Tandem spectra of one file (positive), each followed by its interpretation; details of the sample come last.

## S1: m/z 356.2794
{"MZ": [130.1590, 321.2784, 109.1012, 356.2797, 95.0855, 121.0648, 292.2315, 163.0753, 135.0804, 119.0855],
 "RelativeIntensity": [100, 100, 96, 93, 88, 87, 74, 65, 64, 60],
 "ann": ["C8H20N+", "", "C8H13+", "C20H38NO4+ (precursor)", "C7H11+", "C8H9O+", "", "C10H11O2+", "C9H11O+", "C9H11+"]}
ID: Likely formula C20H37NO4 ([M+H]+, ion C20H38NO4+). It comes off at 10.8 min.

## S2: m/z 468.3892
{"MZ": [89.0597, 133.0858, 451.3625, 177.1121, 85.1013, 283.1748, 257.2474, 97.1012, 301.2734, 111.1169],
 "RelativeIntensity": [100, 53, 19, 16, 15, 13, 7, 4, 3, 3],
 "ann": ["", "", "C24H51O7+", "", "C6H13+", "C12H27O7+", "C16H33O2+", "C7H13+", "", ""]}
ID: Likely formula C24H50O7 ([M+NH4]+, ion C24H54NO7+). Likely class: Organooxygen compounds. It comes off at 10.9 min.
Structure candidates for C24H50O7 [M+NH4]+, most likely first: 38% Hexaethylene glycol monododecyl ether, CCCCCCCCCCCCOCCOCCOCCOCCOCCOCCO | 5% CCCCCCCCCCC(C)OCCOCCOCCOCCOCCOCCO (in silico) | 57% none of these

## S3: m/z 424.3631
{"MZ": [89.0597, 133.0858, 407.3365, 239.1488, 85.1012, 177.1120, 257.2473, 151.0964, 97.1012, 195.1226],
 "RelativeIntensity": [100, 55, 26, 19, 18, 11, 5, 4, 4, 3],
 "ann": ["", "", "C22H47O6+", "C10H23O6+", "C6H13+", "", "", "C6H15O4+", "", ""]}
ID: Likely Laureth-5, CCCCCCCCCCCCOCCOCCOCCOCCOCCO or a close isomer (C22H46O6, [M+NH4]+). Likely class: Organooxygen compounds. It comes off at 10.9 min.
Structure candidates for C22H46O6 [M+NH4]+, most likely first: 82% Laureth-5, CCCCCCCCCCCCOCCOCCOCCOCCOCCO | 18% none of these

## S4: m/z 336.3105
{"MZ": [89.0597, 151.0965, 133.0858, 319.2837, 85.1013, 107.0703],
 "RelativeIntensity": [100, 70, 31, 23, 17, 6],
 "ann": ["", "C6H15O4+", "", "C18H39O4+", "C6H13+", "C4H11O3+"]}
ID: Likely Triethylene Glycol Monododecyl Ether, CCCCCCCCCCCCOCCOCCOCCO or a close isomer (C18H38O4, [M+NH4]+). Likely class: Organooxygen compounds. It comes off at 10.9 min.
Structure candidates for C18H38O4 [M+NH4]+, most likely first: 72% Triethylene Glycol Monododecyl Ether, CCCCCCCCCCCCOCCOCCOCCO | 6% 2-[2-[2-(10-methylundecoxy)ethoxy]ethoxy]ethanol, CC(C)CCCCCCCCCOCCOCCOCCO | 5% 2-[2-[2-(3-methylundecoxy)ethoxy]ethoxy]ethanol, CCCCCCCCC(C)CCOCCOCCOCCO | 4% 2-[2-[2-(9-methylundecoxy)ethoxy]ethoxy]ethanol, CCC(C)CCCCCCCCOCCOCCOCCO | 3% 2-[2-[2-(5-methylundecoxy)ethoxy]ethoxy]ethanol, CCCCCCC(C)CCCCOCCOCCOCCO | 10% none of these

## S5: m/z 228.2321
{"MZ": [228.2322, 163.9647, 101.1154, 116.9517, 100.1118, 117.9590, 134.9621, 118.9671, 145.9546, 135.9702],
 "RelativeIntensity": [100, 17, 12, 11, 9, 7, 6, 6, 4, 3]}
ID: The ion is C14H30NO+. This scan alone may not settle the call. It comes off at 10.9 min.

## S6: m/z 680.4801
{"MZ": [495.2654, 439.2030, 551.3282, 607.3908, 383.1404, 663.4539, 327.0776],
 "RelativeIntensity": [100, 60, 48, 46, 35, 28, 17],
 "ann": ["C30H40O4P+", "C26H32O4P+", "C34H48O4P+", "C38H56O4P+", "C22H24O4P+", "C42H64O4P+", "C18H16O4P+"]}
ID: Likely Tris(2,4-di-tert-butylphenyl)phosphate, CC(C)(C)c1ccc(OP(=O)(Oc2ccc(C(C)(C)C)cc2C(C)(C)C)Oc2ccc(C(C)(C)C)cc2C(C)(C)C)c(C(C)(C)C)c1 (C42H63O4P, [M+NH4]+). Likely class: Organic phosphoric acids and derivatives. It comes off at 11.0 min.
Structure candidates for C42H63O4P [M+NH4]+, most likely first: 84% Tris(2,4-di-tert-butylphenyl)phosphate, CC(C)(C)c1ccc(OP(=O)(Oc2ccc(C(C)(C)C)cc2C(C)(C)C)Oc2ccc(C(C)(C)C)cc2C(C)(C)C)c(C(C)(C)C)c1 | 16% none of these

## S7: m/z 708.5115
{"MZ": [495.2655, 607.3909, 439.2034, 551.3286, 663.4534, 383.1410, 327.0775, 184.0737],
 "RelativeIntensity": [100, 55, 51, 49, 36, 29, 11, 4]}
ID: Precursor loses C2H7N to 663.4534. Tentative formulas, best first: C44H71NO4P+ (score 0.08, explains 98%). It comes off at 11.0 min.

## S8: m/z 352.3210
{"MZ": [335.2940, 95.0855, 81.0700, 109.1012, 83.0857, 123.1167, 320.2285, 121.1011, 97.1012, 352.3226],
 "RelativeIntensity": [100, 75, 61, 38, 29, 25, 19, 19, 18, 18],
 "ann": ["C22H39O2+", "C7H11+", "C6H9+", "C8H13+", "C6H11+", "C9H15+", "", "C9H13+", "C7H13+", "C22H42NO2+ (precursor)"]}
ID: A weak lead: FA 22:3, C22H38O2, [M+NH4]+. It comes off at 11.0 min.

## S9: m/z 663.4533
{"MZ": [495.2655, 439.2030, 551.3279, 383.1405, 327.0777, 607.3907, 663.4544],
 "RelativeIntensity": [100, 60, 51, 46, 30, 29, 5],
 "ann": ["C30H40O4P+", "C26H32O4P+", "C34H48O4P+", "C22H24O4P+", "C18H16O4P+", "C38H56O4P+", "C42H64O4P+ (precursor)"]}
ID: Likely Tris(2,4-di-tert-butylphenyl)phosphate, CC(C)(C)c1ccc(OP(=O)(Oc2ccc(C(C)(C)C)cc2C(C)(C)C)Oc2ccc(C(C)(C)C)cc2C(C)(C)C)c(C(C)(C)C)c1 (C42H63O4P, [M+H]+). Likely class: Organic phosphoric acids and derivatives. It comes off at 11.0 min.
Structure candidates for C42H63O4P [M+H]+, most likely first: 77% Tris(2,4-di-tert-butylphenyl)phosphate, CC(C)(C)c1ccc(OP(=O)(Oc2ccc(C(C)(C)C)cc2C(C)(C)C)Oc2ccc(C(C)(C)C)cc2C(C)(C)C)c(C(C)(C)C)c1 | 4% tris(3,5-ditert-butylphenyl) phosphate, CC(C)(C)c1cc(OP(=O)(Oc2cc(C(C)(C)C)cc(C(C)(C)C)c2)Oc2cc(C(C)(C)C)cc(C(C)(C)C)c2)cc(C(C)(C)C)c1 | 19% none of these

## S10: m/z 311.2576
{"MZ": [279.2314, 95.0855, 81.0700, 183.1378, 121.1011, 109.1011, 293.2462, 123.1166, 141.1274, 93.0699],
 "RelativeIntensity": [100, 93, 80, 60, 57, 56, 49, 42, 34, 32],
 "ann": ["C18H31O2+", "C7H11+", "C6H9+", "C11H19O2+", "C9H13+", "C8H13+", "C19H33O2+", "C9H15+", "C9H17O+", "C7H9+"]}
ID: Likely the lipid FA 18:2;O methyl ester (C19H34O3, [M+H]+). It comes off at 11.1 min.

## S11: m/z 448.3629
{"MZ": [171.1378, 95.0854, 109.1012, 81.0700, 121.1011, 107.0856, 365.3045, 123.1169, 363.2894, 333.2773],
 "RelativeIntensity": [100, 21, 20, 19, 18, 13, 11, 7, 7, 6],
 "ann": ["C10H19O2+", "C7H11+", "C8H13+", "C6H9+", "C9H13+", "C8H11+", "C23H41O3+", "C9H15+", "C23H39O3+", "C22H37O2+"]}
ID: Likely formula C24H46O6 ([M+NH4]+, ion C24H50NO6+). It comes off at 11.1 min.

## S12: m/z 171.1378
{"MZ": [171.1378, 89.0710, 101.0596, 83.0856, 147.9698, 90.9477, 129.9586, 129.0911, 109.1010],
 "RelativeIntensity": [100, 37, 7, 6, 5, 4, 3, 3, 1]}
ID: Likely formula C10H18O2 ([M+H]+, ion C10H19O2+). It comes off at 11.1 min.

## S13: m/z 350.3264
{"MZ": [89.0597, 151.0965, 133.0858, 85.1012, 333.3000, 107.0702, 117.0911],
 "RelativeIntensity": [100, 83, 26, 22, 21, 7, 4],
 "ann": ["", "C6H15O4+", "", "C6H13+", "C19H41O4+", "C4H11O3+", ""]}
ID: [M+NH4]+ of C19H40O4; a weak lead is 2-[2-(2-tridecoxyethoxy)ethoxy]ethanol, CCCCCCCCCCCCCOCCOCCOCCO or something close to it. Likely class: Organooxygen compounds. It comes off at 11.1 min.
Structure candidates for C19H40O4 [M+NH4]+, most likely first: 55% 2-[2-(2-tridecoxyethoxy)ethoxy]ethanol, CCCCCCCCCCCCCOCCOCCOCCO | 7% 2-[2-[2-(11-methyldodecoxy)ethoxy]ethoxy]ethanol, CC(C)CCCCCCCCCCOCCOCCOCCO | 38% none of these

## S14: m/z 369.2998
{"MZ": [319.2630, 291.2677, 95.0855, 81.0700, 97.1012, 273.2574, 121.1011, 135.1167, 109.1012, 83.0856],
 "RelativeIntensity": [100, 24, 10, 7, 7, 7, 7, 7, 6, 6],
 "ann": ["C21H35O2+", "C20H35O+", "C7H11+", "C6H9+", "C7H13+", "C20H33+", "C9H13+", "C10H15+", "C8H13+", "C6H11+"]}
ID: Likely formula C22H40O4 ([M+H]+, ion C22H41O4+). Likely class: Fatty Acyls. It comes off at 11.2 min.

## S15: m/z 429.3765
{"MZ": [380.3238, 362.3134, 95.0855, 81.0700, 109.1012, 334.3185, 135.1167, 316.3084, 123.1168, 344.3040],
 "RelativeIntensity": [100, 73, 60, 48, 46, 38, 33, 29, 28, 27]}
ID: Likely formula C25H46O4 ([M+NH4]+, ion C25H50NO4+). What was isolated is the M+1 isotope of that ion. It comes off at 11.2 min.

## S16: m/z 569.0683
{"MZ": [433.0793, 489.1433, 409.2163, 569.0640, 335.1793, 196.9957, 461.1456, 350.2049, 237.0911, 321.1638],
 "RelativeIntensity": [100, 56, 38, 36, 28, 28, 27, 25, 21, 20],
 "ann": ["C25H22BrO2+", "C29H30BrO2+", "", "C29H31Br2O2+ (precursor)", "", "C9H10Br+", "C28H30BrO+", "", "C16H13O2+", ""]}
ID: Best ion formula, uncertain: C29H31Br2O2+. This scan alone may not settle the call. It comes off at 11.3 min.

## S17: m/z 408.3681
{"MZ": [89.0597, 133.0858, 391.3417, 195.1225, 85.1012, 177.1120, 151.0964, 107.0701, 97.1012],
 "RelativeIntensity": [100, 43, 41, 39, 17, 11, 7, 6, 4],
 "ann": ["", "", "C22H47O5+", "C8H19O5+", "C6H13+", "", "C6H15O4+", "C4H11O3+", ""]}
ID: [M+NH4]+ of C22H46O5; a weak lead is 2-[2-[2-(2-tetradecoxyethoxy)ethoxy]ethoxy]ethanol, CCCCCCCCCCCCCCOCCOCCOCCOCCO or something close to it. Likely class: Organooxygen compounds. It comes off at 11.3 min.
Structure candidates for C22H46O5 [M+NH4]+, most likely first: 69% 2-[2-[2-(2-tetradecoxyethoxy)ethoxy]ethoxy]ethanol, CCCCCCCCCCCCCCOCCOCCOCCOCCO | 31% none of these

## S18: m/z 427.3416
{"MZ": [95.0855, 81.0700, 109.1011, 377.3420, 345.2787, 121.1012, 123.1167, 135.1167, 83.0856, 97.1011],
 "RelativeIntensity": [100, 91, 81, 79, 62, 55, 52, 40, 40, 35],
 "ann": ["C7H11+", "C6H9+", "C8H13+", "", "C23H37O2+", "C9H13+", "C9H15+", "C10H15+", "C6H11+", "C7H13+"]}
ID: Likely formula C25H46O5 ([M+H]+, ion C25H47O5+). It comes off at 11.4 min.

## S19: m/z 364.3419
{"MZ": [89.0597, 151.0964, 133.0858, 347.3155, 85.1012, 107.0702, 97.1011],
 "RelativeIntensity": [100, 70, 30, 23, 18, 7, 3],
 "ann": ["", "C6H15O4+", "", "C20H43O4+", "C6H13+", "C4H11O3+", ""]}
ID: [M+NH4]+ of C20H42O4; a weak lead is 2-[2-(2-tetradecoxyethoxy)ethoxy]ethanol, CCCCCCCCCCCCCCOCCOCCOCCO or something close to it. Likely class: Organooxygen compounds. It comes off at 11.4 min.
Structure candidates for C20H42O4 [M+NH4]+, most likely first: 61% 2-[2-(2-tetradecoxyethoxy)ethoxy]ethanol, CCCCCCCCCCCCCCOCCOCCOCCO | 39% none of these

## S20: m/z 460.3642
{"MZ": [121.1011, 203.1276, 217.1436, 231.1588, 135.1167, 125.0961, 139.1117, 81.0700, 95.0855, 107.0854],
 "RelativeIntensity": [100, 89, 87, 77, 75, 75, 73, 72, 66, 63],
 "ann": ["C9H13+", "C10H19O4+", "C11H21O4+", "C12H23O4+", "C10H15+", "C8H13O+", "C9H15O+", "C6H9+", "C7H11+", "C8H11+"]}
ID: Likely formula C25H46O6 ([M+NH4]+, ion C25H50NO6+). It comes off at 11.4 min.

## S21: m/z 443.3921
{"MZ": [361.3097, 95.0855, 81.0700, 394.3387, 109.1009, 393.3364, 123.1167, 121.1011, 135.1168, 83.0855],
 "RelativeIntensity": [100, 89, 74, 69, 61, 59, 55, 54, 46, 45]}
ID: Likely formula C26H48O4 ([M+NH4]+, ion C26H52NO4+). What was isolated is the M+1 isotope of that ion. It comes off at 11.5 min.

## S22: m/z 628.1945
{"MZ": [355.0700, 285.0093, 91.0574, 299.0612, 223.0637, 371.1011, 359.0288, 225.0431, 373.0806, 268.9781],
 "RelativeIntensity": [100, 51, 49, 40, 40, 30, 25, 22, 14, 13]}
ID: Reads as siloxane background ion. It comes off at 11.5 min.

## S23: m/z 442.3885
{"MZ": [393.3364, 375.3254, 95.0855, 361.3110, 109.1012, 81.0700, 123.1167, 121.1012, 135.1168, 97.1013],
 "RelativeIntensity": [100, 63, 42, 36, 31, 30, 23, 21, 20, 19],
 "ann": ["C25H45O3+", "C25H43O2+", "C7H11+", "C24H41O2+", "C8H13+", "C6H9+", "C9H15+", "C9H13+", "C10H15+", "C7H13+"]}
ID: A weak lead: FA 25:2;O2 methyl ester, C26H48O4, [M+NH4]+. It comes off at 11.5 min.

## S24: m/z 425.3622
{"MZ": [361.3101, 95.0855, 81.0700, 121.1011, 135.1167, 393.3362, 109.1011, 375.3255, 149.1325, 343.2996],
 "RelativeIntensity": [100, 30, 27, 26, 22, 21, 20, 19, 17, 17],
 "ann": ["C24H41O2+", "C7H11+", "C6H9+", "C9H13+", "C10H15+", "C25H45O3+", "C8H13+", "C25H43O2+", "C11H17+", "C24H39O+"]}
ID: [M+H]+ of C26H48O4; a weak lead is dimethyl tetracos-12-enedioate, COC(=O)CCCCCCCCCCC=CCCCCCCCCCCC(=O)OC or something close to it. Likely class: Fatty Acyls. It comes off at 11.6 min.
Structure candidates for C26H48O4 [M+H]+, most likely first: 35% dimethyl tetracos-12-enedioate, COC(=O)CCCCCCCCCCC=CCCCCCCCCCCC(=O)OC | 65% none of these

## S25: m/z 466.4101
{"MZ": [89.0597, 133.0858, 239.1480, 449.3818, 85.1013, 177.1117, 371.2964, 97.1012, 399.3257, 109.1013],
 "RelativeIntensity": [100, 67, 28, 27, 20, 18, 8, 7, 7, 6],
 "ann": ["", "", "C10H23O6+", "C25H53O6+", "C6H13+", "", "", "C7H13+", "", "C8H13+"]}
ID: [M+NH4]+ of C25H52O6; a weak lead is CCCCCCCCCCCCCCCOCCOCCOCCOCCOCCO or something close to it. Likely class: Organooxygen compounds. It comes off at 11.6 min.
Structure candidates for C25H52O6 [M+NH4]+, most likely first: 52% CCCCCCCCCCCCCCCOCCOCCOCCOCCOCCO | 48% none of these

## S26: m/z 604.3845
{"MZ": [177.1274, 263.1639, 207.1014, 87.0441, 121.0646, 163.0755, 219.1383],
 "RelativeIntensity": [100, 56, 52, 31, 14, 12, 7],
 "ann": ["C12H17O+ (piece *Cc1cc(C)c(O)c(C(C)(C)C)c1)", "C16H23O3+ (piece *CCOC(=O)CCc1cc(C)c(O)c(C(C)(C)C)c1)", "C12H15O3+", "C4H7O2+", "C8H9O+", "C10H11O2+", "C14H19O2+ (piece *C(=O)CCc1cc(C)c(O)c(C(C)(C)C)c1)"]}
ID: Likely Cc1cc(CCC(=O)OCCOCCOCCOC(=O)CCc2cc(C)c(O)c(C(C)(C)C)c2)cc(C(C)(C)C)c1O (C34H50O8, [M+NH4]+). Likely class: Benzene and substituted derivatives. It comes off at 11.6 min.
Structure candidates for C34H50O8 [M+NH4]+, most likely first: 85% Cc1cc(CCC(=O)OCCOCCOCCOC(=O)CCc2cc(C)c(O)c(C(C)(C)C)c2)cc(C(C)(C)C)c1O | 15% none of these

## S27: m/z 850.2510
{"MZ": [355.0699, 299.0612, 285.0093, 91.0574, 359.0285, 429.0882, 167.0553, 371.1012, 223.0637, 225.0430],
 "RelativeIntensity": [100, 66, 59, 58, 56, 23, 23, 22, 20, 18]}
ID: Reads as siloxane background ion. It comes off at 11.6 min.

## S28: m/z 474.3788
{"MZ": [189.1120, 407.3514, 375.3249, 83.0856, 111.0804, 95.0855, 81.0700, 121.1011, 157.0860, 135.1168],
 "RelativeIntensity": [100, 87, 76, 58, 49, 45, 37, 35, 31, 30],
 "ann": ["C9H17O4+", "", "C25H43O2+", "C6H11+", "C7H11O+", "C7H11+", "C6H9+", "C9H13+", "C8H13O3+", "C10H15+"]}
ID: Best ion formula, uncertain: C26H52NO6+. It comes off at 11.6 min.

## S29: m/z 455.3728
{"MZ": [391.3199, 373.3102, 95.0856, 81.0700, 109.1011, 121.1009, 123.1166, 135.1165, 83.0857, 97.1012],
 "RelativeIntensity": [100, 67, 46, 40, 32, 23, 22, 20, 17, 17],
 "ann": ["C25H43O3+", "C25H41O2+", "C7H11+", "C6H9+", "C8H13+", "C9H13+", "C9H15+", "C10H15+", "C6H11+", "C7H13+"]}
ID: Likely formula C27H50O5 ([M+H]+, ion C27H51O5+). It comes off at 11.7 min.

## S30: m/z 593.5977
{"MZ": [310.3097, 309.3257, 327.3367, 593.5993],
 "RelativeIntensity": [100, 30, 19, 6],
 "ann": ["C20H40NO+", "C20H41N2+", "C20H43N2O+", "C38H77N2O2+ (precursor)"]}
ID: Likely CCCCCCCCCCCCCCCCCC(=O)NCCNC(=O)CCCCCCCCCCCCCCCCC or a close isomer (C38H76N2O2, [M+H]+). Likely class: Fatty Acyls. It comes off at 11.7 min.
Structure candidates for C38H76N2O2 [M+H]+, most likely first: 75% CCCCCCCCCCCCCCCCCC(=O)NCCNC(=O)CCCCCCCCCCCCCCCCC | 25% none of these

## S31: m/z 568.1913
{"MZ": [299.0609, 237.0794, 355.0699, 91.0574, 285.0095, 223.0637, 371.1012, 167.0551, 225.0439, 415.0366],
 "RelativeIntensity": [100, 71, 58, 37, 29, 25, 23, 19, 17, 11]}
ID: Reads as siloxane background ion. It comes off at 11.8 min.

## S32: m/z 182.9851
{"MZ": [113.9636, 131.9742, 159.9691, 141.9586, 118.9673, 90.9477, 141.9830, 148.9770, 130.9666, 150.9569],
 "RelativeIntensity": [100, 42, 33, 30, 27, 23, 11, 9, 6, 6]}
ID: Likely iron adduct ion: FeC5H7N2O2+. It comes off at 11.9 min.

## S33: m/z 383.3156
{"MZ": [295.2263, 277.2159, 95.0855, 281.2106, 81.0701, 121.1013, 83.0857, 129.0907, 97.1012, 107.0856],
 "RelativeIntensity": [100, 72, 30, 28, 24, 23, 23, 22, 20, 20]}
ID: Tentative formulas, best first: C23H43O4+ (score 0.66, explains 87%). If right, neutral C23H42O4, [M+H]+. Under C23H43O4+: peaks explained: 295.2263 C18H31O3+, 281.2106 C17H29O3+, 129.0907 C7H13O2+, 121.1013 C9H13+, 107.0856 C8H11+, 97.1012 C7H13+, 95.0855 C7H11+, 83.0857 C6H11+, 81.0701 C6H9+. It comes off at 11.9 min.

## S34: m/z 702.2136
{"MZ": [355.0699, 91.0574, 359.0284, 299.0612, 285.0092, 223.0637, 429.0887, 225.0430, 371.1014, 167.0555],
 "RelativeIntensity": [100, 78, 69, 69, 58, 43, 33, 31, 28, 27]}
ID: Reads as siloxane background ion. It comes off at 12.0 min.

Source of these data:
Source given for the study: environmental samples
Acquired on: Q Exactive
Preparation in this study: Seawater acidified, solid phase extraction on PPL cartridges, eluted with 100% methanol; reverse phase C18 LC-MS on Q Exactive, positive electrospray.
Extract: solid phase extraction (PPL), methanol
Method: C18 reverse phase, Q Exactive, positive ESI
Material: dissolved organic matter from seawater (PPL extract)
Study: Lab ETNP 2017 and 2018
